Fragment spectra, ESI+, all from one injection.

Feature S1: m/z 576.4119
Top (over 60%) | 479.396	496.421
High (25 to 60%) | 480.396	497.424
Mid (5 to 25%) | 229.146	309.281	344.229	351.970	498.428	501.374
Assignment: Ion formula probably C30H58NO9+. A better scan would help confirm this. Observed at 7.5 min.

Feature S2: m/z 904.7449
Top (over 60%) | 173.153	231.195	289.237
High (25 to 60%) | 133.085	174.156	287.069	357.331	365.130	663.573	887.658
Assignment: Ion formula probably C58H98NO6+. A better scan would help confirm this. Observed at 7.8 min.
Annotated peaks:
  173.153 = C10H21O2+
  231.195 = C13H27O3+
  287.069 = C19H11O3+
  289.237 = C16H33O4+
  357.331 = C22H45O3+
  663.573 = C45H75O3+

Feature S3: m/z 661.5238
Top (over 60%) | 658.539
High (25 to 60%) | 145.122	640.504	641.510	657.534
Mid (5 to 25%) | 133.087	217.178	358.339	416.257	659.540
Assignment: Reads as inorganic or metal-containing ion. Observed at 7.9 min.

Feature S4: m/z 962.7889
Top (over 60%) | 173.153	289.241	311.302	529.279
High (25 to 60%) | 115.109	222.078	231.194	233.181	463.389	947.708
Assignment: Ion formula probably C54H108NO12+. Another ion of the same compound would help confirm this. Observed at 8.0 min.

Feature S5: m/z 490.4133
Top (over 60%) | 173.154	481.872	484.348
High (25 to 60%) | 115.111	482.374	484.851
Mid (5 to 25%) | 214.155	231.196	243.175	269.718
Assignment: Ion formula probably C27H56NO6+. A better scan would help confirm this. Some main peaks are unassigned, so the spectrum may be mixed. Observed at 8.0 min.

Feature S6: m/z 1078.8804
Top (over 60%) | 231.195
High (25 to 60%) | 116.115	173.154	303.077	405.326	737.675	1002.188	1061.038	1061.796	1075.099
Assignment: Ion formula probably C71H116NO6+. Observed at 8.4 min.
Annotated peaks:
  173.154 = C10H21O2+
  231.195 = C13H27O3+
  737.675 = C50H89O3+

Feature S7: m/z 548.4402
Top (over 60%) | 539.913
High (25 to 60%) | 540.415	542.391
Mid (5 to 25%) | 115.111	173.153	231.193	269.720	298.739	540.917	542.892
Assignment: Ion formula probably C30H60NO7+. The selected precursor is its M+2 isotope peak. Observed at 8.6 min.

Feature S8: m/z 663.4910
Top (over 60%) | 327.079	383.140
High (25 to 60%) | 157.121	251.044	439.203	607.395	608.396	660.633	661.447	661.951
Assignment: Ion formula probably C36H68N2NaO7+. This spectrum alone may not be enough to confirm it. Observed at 8.7 min.

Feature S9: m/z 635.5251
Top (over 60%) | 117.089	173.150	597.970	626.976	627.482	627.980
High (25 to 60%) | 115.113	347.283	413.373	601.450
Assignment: Ion formula probably C39H71O6+. A better scan would help confirm this. Observed at 8.9 min.

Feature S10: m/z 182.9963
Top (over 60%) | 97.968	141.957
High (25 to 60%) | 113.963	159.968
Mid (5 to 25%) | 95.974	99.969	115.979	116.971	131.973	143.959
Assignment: Reads as inorganic or metal-containing ion. Observed at 9.9 min.

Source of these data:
Source: Homo sapiens
MS platform: maXis
Material: skin swab
Study: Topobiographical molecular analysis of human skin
